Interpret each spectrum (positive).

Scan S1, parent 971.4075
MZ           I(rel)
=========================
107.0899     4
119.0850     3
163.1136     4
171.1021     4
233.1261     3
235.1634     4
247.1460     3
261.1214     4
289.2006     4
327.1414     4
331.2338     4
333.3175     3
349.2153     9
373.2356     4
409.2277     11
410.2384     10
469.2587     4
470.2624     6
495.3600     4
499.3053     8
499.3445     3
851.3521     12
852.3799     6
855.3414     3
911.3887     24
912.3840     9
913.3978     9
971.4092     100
Precursor loses C2H4O2 to 911.3887. Fragments with one fitting formula: 171.1021 C9H15O3+, 119.0850 C9H11+. Eluted at 5.8 min.

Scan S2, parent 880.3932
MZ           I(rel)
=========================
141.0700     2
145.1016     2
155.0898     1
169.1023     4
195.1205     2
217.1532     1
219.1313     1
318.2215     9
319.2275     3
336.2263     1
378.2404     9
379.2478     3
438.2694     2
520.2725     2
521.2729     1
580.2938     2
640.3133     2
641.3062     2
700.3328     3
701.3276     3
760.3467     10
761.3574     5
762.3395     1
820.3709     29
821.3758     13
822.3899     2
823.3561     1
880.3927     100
Precursor loses C2H4O2 to 820.3709, C6H12O6 to 700.3328. Fragments with one fitting formula: 145.1016 C11H13+, 141.0700 C11H9+. Eluted at 5.9 min.

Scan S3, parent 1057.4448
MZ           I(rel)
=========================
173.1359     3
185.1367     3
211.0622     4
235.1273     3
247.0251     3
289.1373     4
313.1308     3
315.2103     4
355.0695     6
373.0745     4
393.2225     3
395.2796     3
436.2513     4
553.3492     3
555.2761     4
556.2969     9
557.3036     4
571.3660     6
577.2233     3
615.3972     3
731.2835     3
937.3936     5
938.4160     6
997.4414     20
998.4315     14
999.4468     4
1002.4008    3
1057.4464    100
Ion formula probably C48H74NaO24+. A better scan would help confirm this. Eluted at 5.9 min.

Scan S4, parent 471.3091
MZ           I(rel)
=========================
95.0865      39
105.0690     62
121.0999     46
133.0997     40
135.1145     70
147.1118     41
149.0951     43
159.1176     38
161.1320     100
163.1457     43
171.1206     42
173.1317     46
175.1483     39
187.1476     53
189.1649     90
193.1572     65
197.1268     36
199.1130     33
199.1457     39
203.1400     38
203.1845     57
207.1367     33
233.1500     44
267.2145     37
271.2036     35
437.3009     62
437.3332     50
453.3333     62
Assigned ions: 161.1320 C12H17+, 105.0690 C8H9+. Ion formula probably C29H43O5+. Eluted at 5.9 min.

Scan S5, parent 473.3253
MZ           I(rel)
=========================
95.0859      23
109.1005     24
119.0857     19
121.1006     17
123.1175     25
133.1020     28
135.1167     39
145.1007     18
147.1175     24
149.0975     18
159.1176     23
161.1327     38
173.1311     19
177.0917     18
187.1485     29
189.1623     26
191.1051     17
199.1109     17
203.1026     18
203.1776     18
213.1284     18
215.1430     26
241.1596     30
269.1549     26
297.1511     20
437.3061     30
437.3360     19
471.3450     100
Precursor loses 2 H2O to 437.3061. Composition C29H45O5+; not identified further. Confidence 0.93. Eluted at 5.9 min.

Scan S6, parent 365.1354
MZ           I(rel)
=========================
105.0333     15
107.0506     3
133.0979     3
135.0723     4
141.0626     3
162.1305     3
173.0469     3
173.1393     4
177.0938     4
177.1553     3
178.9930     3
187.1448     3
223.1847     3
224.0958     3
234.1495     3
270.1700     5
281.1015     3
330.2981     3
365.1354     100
Ion formula probably C20H22NaO5+. Eluted at 6.1 min.

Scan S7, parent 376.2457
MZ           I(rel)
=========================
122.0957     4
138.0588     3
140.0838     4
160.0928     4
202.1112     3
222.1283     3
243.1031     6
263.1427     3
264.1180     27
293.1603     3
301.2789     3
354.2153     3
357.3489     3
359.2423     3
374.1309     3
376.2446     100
Composition C20H35NNaO4+; not identified further. This ion alone may not settle the call. Eluted at 6.1 min.

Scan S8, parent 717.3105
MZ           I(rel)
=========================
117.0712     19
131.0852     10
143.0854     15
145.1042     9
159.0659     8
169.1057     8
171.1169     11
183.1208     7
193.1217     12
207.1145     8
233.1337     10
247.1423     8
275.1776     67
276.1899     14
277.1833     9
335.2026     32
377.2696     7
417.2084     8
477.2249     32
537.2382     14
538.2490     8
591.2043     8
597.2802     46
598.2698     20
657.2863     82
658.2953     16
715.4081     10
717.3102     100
Ion formula probably C35H50NaO14+. A better scan would help confirm this. Confidence 0.87. Eluted at 6.1 min.

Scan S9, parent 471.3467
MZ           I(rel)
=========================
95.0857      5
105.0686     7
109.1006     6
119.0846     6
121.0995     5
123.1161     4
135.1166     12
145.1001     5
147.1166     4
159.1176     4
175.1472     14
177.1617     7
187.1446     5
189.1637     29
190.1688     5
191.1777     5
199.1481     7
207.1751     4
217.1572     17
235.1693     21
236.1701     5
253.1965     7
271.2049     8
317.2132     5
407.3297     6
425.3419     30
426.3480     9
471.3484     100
Precursor loses CH2O2 to 425.3419, CH2O2 + H2O to 407.3297. Peaks explained: 425.3419 C29H45O2+, 235.1693 C15H23O2+, 189.1637 C14H21+. [M+H]+ of C30H46O4, probably enoxolone, CC1(C(=O)O)CCC2(C)CCC3(C)C(=CC(=O)C4C5(C)CCC(O)C(C)(C)C5CCC43C)C2C1. Likely class: Prenol lipids. Confidence 0.86. Eluted at 6.1 min.
Chance of each structure for C30H46O4 [M+H]+: enoxolone, CC1(C(=O)O)CCC2(C)CCC3(C)C(=CC(=O)C4C5(C)CCC(O)C(C)(C)C5CCC43C)C2C1, p=86% | something else, p=14%

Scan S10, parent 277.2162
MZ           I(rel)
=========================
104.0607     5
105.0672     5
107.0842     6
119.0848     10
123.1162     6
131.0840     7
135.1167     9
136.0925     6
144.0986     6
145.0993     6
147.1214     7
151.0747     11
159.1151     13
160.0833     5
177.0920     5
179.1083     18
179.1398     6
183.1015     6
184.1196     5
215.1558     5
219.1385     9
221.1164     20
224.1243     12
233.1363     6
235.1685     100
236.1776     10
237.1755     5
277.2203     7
Precursor loses C3H6 to 235.1685. Fragment formulas: 235.1685 C15H23O2+, 219.1385 C14H19O2+, 151.0747 C9H11O2+, 119.0848 C9H11+. Ion formula probably C18H29O2+. Confidence 0.89. Eluted at 6.2 min.

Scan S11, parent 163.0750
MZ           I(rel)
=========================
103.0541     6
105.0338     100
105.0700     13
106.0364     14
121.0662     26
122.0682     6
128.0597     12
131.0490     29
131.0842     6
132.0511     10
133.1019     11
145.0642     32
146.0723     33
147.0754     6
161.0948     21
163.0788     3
Precursor loses H2O to 145.0642, CH4O to 131.0490. Main product ions: 145.0642 C10H9O+, 131.0490 C9H7O+, 105.0700 C8H9+, 105.0338 C7H5O+, 103.0541 C8H7+. [M+H]+ of C10H10O2, probably Benzoylacetone, CC(=O)CC(=O)c1ccccc1. Confidence 0.75. Eluted at 6.2 min.
Chance of each structure for C10H10O2 [M+H]+: Benzoylacetone, CC(=O)CC(=O)c1ccccc1, p=75% | something else, p=25%

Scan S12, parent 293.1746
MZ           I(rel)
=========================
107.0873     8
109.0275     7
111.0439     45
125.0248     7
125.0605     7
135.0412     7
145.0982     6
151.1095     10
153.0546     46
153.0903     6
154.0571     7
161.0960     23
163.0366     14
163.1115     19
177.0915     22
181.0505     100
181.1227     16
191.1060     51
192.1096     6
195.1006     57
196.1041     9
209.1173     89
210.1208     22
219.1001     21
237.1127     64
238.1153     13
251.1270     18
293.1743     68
Precursor loses C3H6 to 251.1270, C4H8 to 237.1127. Fragment formulas: 237.1127 C13H17O4+, 209.1173 C12H17O3+, 195.1006 C11H15O3+. Likely formula C17H24O4 ([M+H]+, ion C17H25O4+). Confidence 0.79. Eluted at 6.2 min.

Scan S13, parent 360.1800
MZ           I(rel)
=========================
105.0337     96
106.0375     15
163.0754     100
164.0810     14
Fragment formulas: 163.0754 C10H11O2+, 105.0337 C7H5O+. Tentatively Di(propylene glycol) dibenzoate, CC(COCC(C)OC(=O)c1ccccc1)OC(=O)c1ccccc1 (C20H22O5, [M+NH4]+). Likely class: Benzene and substituted derivatives. Confidence 0.62. Eluted at 6.3 min.
Chance of each structure for C20H22O5 [M+NH4]+: Di(propylene glycol) dibenzoate, CC(COCC(C)OC(=O)c1ccccc1)OC(=O)c1ccccc1, p=62% | 2-(2-benzoyloxypropoxy)propyl benzoate, CC(COC(=O)c1ccccc1)OCC(C)OC(=O)c1ccccc1, p=14% | 2-(1-benzoyloxypropan-2-yloxy)propyl benzoate, CC(COC(=O)c1ccccc1)OC(C)COC(=O)c1ccccc1, p=6% | 3-(3-benzoyloxypropoxy)propyl benzoate, O=C(OCCCOCCCOC(=O)c1ccccc1)c1ccccc1, p=4% | something else, p=14%

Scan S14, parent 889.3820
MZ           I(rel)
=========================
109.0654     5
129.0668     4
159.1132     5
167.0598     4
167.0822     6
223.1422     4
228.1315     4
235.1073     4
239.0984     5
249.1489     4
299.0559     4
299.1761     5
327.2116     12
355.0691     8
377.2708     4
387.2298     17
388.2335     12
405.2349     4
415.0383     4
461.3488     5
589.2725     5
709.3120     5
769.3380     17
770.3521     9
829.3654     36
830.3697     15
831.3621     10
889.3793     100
Ion formula probably C43H62NaO18+. A better scan would help confirm this. Confidence 0.82. Eluted at 6.3 min.

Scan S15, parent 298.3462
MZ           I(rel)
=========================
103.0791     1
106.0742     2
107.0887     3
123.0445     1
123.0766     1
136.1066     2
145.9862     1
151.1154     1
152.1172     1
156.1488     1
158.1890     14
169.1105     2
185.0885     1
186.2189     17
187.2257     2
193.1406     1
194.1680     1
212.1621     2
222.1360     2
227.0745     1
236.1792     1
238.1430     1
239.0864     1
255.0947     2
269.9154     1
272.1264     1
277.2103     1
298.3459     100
Ion formula probably C20H44N+. Eluted at 6.3 min.

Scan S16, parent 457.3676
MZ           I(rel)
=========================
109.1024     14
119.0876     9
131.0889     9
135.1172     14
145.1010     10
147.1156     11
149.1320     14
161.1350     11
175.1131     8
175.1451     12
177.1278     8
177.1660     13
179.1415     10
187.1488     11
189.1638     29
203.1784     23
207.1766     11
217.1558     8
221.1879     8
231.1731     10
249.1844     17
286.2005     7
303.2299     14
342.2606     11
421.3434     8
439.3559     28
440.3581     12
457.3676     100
Precursor loses H2O to 439.3559. Peaks explained: 439.3559 C30H47O2+, 249.1844 C16H25O2+, 203.1784 C15H23+, 189.1638 C14H21+, 149.1320 C11H17+, 135.1172 C10H15+. Composition C30H49O3+; not identified further. Eluted at 6.4 min.

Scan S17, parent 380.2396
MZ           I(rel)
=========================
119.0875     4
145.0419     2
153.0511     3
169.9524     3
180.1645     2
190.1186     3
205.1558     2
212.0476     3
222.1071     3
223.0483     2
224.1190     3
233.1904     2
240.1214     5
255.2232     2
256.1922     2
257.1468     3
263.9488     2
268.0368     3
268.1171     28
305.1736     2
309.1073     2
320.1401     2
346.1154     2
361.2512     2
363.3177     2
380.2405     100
Ion formula probably C19H35NNaO5+. A better scan would help confirm this. Eluted at 6.4 min.

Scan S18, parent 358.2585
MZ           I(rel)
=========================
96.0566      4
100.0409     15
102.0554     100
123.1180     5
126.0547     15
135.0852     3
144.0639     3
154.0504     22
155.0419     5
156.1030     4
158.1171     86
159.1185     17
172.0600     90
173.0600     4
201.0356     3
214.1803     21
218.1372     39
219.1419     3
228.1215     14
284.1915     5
Fragments: 172.0600 C7H10NO4+, 102.0554 C4H8NO2+. Likely formula C19H35NO5 ([M+H]+, ion C19H36NO5+). Likely class: Carboxylic acids and derivatives. Confidence 0.84. Eluted at 6.4 min.

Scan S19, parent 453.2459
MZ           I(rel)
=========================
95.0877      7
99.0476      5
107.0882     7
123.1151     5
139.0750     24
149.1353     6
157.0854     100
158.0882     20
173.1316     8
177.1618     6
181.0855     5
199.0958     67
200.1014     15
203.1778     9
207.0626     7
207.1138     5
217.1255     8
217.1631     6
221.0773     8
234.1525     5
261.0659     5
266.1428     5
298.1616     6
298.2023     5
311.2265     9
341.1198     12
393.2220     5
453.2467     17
Likely formula C22H38O8 ([M+Na]+, ion C22H38NaO8+). A better scan would help confirm this. Confidence 0.79. Eluted at 6.5 min.

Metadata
Organism: Atta texana
MS platform: maXis
Run details: method: C18 reversed phase LC, maXis Q-TOF, ESI positive; extract: dichloromethane-methanol (2:1); material: fungus garden; setting: fungus garden layer C
Study: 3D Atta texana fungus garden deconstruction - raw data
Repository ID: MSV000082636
